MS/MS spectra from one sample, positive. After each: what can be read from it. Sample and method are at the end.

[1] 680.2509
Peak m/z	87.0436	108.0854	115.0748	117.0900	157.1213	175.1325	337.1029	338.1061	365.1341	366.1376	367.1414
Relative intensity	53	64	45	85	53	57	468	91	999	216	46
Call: Ranked ion formulas (unconfirmed): C39H38NO10+, score 0.18. Low-mass fragments fit 87.0436 C4H7O2+. tR 9.1 min.

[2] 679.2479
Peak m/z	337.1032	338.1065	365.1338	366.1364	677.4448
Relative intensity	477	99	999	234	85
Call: No confident match or formula. tR 9.1 min.

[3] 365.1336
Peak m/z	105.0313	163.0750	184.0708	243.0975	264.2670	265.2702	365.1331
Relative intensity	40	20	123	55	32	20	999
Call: Ranked ion formulas (unconfirmed): C17H21N2O7+, score 0.12. tR 9.2 min.

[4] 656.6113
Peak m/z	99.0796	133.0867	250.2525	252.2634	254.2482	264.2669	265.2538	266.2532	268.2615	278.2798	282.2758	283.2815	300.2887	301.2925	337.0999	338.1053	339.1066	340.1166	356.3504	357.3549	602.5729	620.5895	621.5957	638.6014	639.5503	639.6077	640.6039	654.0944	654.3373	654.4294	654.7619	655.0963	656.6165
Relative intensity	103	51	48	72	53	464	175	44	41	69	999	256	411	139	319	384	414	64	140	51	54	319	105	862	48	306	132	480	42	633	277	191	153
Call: Tentative composition C40H82NO5+. A better scan would help confirm this. tR 9.5 min.

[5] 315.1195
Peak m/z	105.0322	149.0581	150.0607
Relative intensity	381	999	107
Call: Tentative composition C18H19O5+. A better scan would help confirm this. Much of the strong signal is not assigned to this ion. tR 9.6 min.

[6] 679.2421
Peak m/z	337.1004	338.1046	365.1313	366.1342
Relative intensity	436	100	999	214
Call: Ranked ion formulas (unconfirmed): C36H39O13+, score 0.15. tR 9.7 min.

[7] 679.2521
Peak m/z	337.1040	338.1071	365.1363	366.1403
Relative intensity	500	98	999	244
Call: Ranked ion formulas (unconfirmed): C40H39O10+, score 0.15. tR 9.9 min.

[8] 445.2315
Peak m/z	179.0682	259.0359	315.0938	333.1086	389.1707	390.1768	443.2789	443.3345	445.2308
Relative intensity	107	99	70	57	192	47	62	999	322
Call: Tentative composition C20H39NaO7P+. Much of the strong signal is not assigned to this ion. tR 10.0 min.

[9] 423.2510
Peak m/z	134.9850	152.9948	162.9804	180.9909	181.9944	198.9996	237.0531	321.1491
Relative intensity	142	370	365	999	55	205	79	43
annotation	C3H4O4P+	C3H6O5P+	C4H4O5P+	C4H6O6P+	-	C4H8O7P+	C8H14O6P+	C14H26O6P+
Call: C20H40O7P+; most likely C20H39O7P as [M+H]+. No structure assigned. A better scan would help confirm this. Confidence 0.86. tR 10.2 min.
Possible structures for C20H39O7P [M+H]+ (probability): dibutyl 2-dibutoxyphosphorylbutanedioate, CCCCOC(=O)CC(C(=O)OCCCC)P(=O)(OCCCC)OCCCC 0.30 | (1,4-dioctoxy-1,4-dioxobutan-2-yl)phosphonic acid, CCCCCCCCOC(=O)CC(C(=O)OCCCCCCCC)P(=O)(O)O 0.11 | none of these 0.59

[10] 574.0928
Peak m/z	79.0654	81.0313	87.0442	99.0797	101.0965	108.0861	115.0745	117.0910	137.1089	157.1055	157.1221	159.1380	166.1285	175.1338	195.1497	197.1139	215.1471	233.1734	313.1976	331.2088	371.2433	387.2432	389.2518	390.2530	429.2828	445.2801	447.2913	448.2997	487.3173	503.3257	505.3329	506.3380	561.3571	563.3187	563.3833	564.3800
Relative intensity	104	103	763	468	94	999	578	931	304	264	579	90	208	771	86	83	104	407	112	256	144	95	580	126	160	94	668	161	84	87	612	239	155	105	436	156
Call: Low-mass fragments fit 137.1089 C8H13N2+, 87.0442 C4H7O2+. tR 10.3 min.

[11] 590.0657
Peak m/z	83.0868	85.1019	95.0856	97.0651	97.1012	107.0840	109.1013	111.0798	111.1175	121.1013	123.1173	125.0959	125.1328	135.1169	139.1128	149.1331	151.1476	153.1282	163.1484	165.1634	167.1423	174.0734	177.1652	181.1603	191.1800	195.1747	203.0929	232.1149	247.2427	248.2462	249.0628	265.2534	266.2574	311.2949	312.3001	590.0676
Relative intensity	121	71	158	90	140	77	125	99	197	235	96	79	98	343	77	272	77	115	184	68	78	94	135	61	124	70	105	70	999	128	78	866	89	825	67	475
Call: Low-mass fragments fit 125.1328 C9H17+, 111.1175 C8H15+, 97.1012 C7H13+, 85.1019 C6H13+, 83.0868 C6H11+. tR 10.3 min.

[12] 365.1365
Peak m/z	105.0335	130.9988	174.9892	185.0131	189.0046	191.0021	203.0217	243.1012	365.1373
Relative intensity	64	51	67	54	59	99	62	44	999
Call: Tentative composition C20H22NaO5+. A better scan would help confirm this. tR 10.3 min.

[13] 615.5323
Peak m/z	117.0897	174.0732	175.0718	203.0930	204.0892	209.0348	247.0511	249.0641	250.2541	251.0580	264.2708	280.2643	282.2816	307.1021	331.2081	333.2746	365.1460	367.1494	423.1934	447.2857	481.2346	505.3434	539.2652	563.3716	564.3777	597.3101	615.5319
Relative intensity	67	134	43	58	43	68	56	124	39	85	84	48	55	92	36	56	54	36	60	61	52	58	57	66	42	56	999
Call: Tentative composition C38H72NaO4+. A better scan would help confirm this. tR 10.4 min.

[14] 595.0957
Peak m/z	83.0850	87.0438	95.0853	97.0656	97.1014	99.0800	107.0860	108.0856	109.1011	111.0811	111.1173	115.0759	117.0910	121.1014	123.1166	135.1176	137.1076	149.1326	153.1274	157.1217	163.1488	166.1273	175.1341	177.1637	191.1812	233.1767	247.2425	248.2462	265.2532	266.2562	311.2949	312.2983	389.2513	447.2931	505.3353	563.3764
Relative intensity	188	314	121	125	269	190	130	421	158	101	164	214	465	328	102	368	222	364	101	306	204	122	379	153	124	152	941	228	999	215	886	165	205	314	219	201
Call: Low-mass fragments fit 111.1173 C8H15+, 97.1014 C7H13+, 87.0438 C4H7O2+, 83.0850 C6H11+. tR 10.5 min.

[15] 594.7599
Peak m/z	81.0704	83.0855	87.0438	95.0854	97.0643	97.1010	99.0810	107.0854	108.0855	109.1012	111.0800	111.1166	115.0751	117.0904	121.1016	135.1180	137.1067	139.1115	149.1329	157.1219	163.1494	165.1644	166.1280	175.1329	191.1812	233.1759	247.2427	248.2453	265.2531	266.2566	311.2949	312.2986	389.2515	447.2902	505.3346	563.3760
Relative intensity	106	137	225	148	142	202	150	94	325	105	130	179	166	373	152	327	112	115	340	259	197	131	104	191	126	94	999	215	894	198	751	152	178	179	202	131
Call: Low-mass fragments fit 135.1180 C10H15+, 111.1166 C8H15+, 97.1010 C7H13+, 87.0438 C4H7O2+, 83.0855 C6H11+. tR 10.5 min.

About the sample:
Source: Homo sapiens
Mass spectrometer: maXis
Preparation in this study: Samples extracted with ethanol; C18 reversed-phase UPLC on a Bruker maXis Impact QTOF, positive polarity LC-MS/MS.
Clinical group: healthy late preterm infant
Method: C18 RP-UPLC maXis Impact positive mode
Material: feces
Repository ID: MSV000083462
